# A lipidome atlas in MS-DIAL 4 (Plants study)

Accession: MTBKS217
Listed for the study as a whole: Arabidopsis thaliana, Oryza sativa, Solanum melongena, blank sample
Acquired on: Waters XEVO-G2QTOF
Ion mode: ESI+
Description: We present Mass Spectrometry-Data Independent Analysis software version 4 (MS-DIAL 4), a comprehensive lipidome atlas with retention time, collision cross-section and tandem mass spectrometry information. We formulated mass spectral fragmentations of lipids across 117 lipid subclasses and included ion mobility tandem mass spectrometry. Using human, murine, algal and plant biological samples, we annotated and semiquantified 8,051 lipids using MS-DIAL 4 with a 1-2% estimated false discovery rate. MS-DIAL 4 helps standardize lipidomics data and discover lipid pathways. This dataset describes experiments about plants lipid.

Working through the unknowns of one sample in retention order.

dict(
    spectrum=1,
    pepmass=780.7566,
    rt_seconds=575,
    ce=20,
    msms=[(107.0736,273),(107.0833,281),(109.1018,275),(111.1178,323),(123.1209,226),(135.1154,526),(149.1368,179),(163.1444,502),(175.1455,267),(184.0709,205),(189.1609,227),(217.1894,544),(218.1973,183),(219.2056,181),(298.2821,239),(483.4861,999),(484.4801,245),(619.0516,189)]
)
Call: Ion formula probably C53H98NO2+. Some main peaks are unassigned, so the spectrum may be mixed.

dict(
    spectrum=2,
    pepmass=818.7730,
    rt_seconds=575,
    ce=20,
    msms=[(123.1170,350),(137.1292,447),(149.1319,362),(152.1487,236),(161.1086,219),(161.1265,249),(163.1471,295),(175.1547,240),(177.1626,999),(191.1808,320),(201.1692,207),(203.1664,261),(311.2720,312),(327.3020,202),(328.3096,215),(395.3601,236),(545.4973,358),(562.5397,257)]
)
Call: Formula: undetermined. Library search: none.

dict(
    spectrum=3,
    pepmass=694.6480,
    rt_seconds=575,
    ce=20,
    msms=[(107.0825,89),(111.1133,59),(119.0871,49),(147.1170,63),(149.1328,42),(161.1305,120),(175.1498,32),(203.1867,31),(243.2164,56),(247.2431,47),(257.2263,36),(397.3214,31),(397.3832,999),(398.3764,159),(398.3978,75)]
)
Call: [M+NH4]+ of C47H80O2; a weak lead is SE 29:1/18:2, CCCCCC=CCC=CCCCCCCCC(=O)OC1CCC2(C)C(=CCC3C2CCC2(C)C(C(C)CCC(CC)C(C)C)CCC32)C1 or something close to it. A better scan would help confirm this.
Peaks: m/z 397.3832 C29H49+ | m/z 247.2431 C18H31+ | m/z 149.1328 C11H17+ | m/z 147.1170 C11H15+
Structure candidates for C47H80O2 [M+NH4]+, most likely first: 0.51 SE 29:1/18:2, CCCCCC=CCC=CCCCCCCCC(=O)OC1CCC2(C)C(=CCC3C2CCC2(C)C(C(C)CCC(CC)C(C)C)CCC32)C1 | 0.49 none of these

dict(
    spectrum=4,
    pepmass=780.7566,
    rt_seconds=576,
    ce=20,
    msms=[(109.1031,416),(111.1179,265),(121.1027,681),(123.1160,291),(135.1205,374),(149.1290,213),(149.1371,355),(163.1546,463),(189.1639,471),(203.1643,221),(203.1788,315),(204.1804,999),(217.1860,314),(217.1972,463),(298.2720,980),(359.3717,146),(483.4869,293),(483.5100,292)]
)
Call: Fragments with one fitting formula: 111.1179 C8H15+. Formula: undetermined. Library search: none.

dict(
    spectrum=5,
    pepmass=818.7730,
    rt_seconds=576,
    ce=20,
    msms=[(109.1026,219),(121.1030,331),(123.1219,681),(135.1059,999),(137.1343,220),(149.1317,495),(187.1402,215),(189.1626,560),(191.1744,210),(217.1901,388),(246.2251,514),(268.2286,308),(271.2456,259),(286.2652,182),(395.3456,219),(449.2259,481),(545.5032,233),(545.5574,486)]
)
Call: Fragments with one fitting formula: 109.1026 C8H13+. Formula: undetermined. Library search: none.

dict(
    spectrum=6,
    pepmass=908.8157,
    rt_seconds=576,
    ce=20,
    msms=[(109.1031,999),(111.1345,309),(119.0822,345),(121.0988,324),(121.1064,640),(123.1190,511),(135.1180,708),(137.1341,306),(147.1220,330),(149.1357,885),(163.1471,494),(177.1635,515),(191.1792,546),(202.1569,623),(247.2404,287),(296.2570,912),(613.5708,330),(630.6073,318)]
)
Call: Ion formula probably C63H106NO2+. A better scan would help confirm this. Some main peaks are unassigned, so the spectrum may be mixed.

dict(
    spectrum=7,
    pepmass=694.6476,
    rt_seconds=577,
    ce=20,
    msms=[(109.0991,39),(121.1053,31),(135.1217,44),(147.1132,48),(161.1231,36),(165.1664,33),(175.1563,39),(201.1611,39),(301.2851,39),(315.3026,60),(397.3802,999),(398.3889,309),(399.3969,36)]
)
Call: Ion formula C47H84NO2+; adduct and structure open. A better scan would help confirm this.

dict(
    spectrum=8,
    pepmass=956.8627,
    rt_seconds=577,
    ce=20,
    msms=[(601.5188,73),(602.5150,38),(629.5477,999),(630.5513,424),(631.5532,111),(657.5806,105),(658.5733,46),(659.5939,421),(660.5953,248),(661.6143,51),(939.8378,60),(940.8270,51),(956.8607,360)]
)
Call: Ion formula C61H114NO6+; adduct and structure open. A better scan would help confirm this.

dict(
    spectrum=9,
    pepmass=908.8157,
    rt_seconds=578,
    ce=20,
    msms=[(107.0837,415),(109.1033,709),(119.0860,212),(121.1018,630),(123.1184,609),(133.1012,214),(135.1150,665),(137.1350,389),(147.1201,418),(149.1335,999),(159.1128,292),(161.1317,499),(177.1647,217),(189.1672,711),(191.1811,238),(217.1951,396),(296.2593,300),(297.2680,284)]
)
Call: Ion formula probably C63H106NO2+. A better scan would help confirm this. Some main peaks are unassigned, so the spectrum may be mixed.

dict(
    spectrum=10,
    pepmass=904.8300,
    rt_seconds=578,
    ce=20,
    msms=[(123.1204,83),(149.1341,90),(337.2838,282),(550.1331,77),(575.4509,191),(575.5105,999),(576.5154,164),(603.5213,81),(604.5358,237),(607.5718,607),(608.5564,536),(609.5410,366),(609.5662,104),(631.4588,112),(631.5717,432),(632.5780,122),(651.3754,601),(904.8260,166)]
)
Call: Ion formula C57H110NO6+; adduct and structure open.

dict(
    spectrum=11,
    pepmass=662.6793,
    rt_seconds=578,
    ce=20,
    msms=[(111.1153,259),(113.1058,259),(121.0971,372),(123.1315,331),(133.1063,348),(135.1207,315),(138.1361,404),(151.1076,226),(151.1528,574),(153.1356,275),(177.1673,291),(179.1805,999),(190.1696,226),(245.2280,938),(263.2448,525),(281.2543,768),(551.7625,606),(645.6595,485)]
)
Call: Ion formula probably C44H88NO2+. Some main peaks are unassigned, so the spectrum may be mixed.

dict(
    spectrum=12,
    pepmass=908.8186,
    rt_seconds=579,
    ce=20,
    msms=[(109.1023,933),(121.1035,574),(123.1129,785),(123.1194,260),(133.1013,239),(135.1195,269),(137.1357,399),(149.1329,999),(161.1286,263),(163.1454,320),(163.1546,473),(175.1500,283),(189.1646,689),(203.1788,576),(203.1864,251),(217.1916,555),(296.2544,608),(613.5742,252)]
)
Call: Ion formula probably C63H106NO2+. Some main peaks are unassigned, so the spectrum may be mixed.

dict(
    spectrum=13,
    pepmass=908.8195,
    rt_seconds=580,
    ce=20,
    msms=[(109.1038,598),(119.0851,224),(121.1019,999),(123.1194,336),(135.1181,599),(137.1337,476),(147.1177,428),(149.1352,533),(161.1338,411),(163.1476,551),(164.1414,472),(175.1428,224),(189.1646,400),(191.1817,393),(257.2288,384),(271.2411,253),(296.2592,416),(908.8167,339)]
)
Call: Ion formula probably C63H106NO2+. A better scan would help confirm this.
Peaks: m/z 908.8167 precursor | m/z 296.2592 C18H34NO2+ | m/z 271.2411 C20H31+ | m/z 257.2288 C19H29+ | m/z 189.1646 C14H21+ | m/z 163.1476 C12H19+ | m/z 161.1338 C12H17+ | m/z 147.1177 C11H15+ | m/z 137.1337 C10H17+ | m/z 119.0851 C9H11+

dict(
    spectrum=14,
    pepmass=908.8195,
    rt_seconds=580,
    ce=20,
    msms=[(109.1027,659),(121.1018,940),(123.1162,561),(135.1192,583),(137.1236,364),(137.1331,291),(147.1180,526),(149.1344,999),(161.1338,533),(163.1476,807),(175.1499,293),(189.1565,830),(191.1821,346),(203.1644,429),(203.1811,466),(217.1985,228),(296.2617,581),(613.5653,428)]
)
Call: Ion formula probably C63H106NO2+. A better scan would help confirm this.

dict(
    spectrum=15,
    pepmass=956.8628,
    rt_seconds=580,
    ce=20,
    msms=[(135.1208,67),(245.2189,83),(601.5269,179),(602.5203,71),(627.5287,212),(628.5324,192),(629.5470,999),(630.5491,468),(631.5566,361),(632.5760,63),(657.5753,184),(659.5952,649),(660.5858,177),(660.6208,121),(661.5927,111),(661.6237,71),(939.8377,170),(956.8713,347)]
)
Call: Ion formula C61H114NO6+; adduct and structure open.
Peaks: m/z 956.8713 precursor | m/z 939.8377 C61H111O6+ loss of NH3 | m/z 659.5952 C43H79O4+ | m/z 657.5753 C42H75NO4+• | m/z 631.5566 C40H73NO4+• | m/z 628.5324 C40H70NO4+

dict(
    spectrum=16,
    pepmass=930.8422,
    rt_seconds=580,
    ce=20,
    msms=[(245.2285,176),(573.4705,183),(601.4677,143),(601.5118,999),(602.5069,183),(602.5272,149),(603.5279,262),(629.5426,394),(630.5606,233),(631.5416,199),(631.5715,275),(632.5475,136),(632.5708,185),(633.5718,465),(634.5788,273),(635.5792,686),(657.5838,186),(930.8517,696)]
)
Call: Ion formula probably C59H112NO6+.
Peaks: m/z 930.8517 precursor | m/z 657.5838 C43H77O4+ | m/z 634.5788 C40H76NO4+ | m/z 633.5718 C40H75NO4+• | m/z 631.5715 C41H75O4+ | m/z 630.5606 C41H74O4+• | m/z 629.5426 C40H71NO4+• | m/z 603.5279 C38H69NO4+• | m/z 602.5272 C39H70O4+• | m/z 601.5118 C38H67NO4+• | m/z 245.2285 C18H29+

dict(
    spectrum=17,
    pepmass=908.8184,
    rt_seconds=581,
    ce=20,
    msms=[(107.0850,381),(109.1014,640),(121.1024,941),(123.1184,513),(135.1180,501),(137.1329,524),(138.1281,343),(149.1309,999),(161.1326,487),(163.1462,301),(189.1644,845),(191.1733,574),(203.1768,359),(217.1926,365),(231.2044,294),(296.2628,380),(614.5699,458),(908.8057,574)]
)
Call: Ion formula probably C63H106NO2+.
Peaks: m/z 614.5699 C44H72N+ | m/z 189.1644 C14H21+ | m/z 161.1326 C12H17+ | m/z 137.1329 C10H17+ | m/z 109.1014 C8H13+ | m/z 107.0850 C8H11+

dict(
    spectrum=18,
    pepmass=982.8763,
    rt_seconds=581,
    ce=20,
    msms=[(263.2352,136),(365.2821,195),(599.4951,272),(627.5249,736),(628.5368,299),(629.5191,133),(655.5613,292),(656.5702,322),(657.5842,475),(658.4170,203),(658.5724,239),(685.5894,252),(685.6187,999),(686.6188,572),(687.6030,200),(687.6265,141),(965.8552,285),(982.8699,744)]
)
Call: Losses from the precursor: NH3 to 965.8552. Formula: undetermined. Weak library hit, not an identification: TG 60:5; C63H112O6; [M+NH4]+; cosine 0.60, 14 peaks.

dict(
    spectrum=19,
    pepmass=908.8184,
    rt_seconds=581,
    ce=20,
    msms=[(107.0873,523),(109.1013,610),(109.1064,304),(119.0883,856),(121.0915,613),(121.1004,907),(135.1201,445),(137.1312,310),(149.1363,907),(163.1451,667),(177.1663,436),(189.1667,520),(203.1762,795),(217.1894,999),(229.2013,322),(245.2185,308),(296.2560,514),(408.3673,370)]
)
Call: Ion formula probably C63H106NO2+. A better scan would help confirm this. Some main peaks are unassigned, so the spectrum may be mixed.

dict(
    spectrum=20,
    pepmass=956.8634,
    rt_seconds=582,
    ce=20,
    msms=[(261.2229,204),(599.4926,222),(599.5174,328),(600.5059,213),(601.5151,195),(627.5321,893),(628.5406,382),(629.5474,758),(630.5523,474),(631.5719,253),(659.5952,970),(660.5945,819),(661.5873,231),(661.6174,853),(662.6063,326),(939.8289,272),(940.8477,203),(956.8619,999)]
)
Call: Ion formula probably C61H114NO6+. Class: Glycerolipids.
Peaks: m/z 956.8619 precursor | m/z 940.8477 C61H112O6+• | m/z 662.6063 C42H80NO4+ | m/z 661.6174 C43H81O4+ | m/z 660.5945 C42H78NO4+ | m/z 659.5952 C43H79O4+ | m/z 631.5719 C41H75O4+ | m/z 628.5406 C41H72O4+• | m/z 599.4926 C38H65NO4+• | m/z 261.2229 C18H29O+

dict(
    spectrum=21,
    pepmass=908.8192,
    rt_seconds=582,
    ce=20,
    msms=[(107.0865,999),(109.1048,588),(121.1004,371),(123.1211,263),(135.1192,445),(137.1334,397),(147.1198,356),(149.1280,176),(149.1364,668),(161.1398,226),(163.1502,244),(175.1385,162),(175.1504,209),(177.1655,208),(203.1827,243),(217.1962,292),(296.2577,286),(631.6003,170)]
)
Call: Ion formula probably C63H106NO2+. Some main peaks are unassigned, so the spectrum may be mixed.

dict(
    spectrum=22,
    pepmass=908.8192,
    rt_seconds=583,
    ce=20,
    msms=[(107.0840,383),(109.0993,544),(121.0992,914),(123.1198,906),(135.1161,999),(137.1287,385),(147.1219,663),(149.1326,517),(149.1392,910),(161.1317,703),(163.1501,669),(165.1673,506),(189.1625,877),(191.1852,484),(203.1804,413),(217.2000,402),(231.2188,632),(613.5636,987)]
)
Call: Ion formula probably C63H106NO2+. Some main peaks are unassigned, so the spectrum may be mixed.

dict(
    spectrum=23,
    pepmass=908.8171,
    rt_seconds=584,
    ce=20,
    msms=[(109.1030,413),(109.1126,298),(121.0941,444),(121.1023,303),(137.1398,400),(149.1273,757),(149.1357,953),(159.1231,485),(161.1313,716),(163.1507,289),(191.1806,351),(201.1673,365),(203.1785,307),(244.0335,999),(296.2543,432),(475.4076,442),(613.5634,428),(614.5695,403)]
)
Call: Ion formula probably C63H106NO2+. A better scan would help confirm this. Some main peaks are unassigned, so the spectrum may be mixed.

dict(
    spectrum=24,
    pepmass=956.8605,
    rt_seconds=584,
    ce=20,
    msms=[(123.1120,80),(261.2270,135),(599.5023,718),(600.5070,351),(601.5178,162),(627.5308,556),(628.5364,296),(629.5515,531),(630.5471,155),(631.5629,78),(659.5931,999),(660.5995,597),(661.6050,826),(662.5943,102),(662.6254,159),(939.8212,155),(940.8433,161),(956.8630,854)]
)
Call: Ion formula C61H114NO6+; adduct and structure open. A better scan would help confirm this.

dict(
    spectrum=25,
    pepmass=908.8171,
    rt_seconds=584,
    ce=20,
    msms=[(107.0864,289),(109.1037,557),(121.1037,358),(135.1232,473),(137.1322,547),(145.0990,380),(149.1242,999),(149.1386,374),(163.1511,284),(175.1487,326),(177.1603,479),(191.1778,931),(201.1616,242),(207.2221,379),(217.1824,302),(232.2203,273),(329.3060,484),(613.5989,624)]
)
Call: Ion formula probably C63H106NO2+. A better scan would help confirm this. Some main peaks are unassigned, so the spectrum may be mixed.
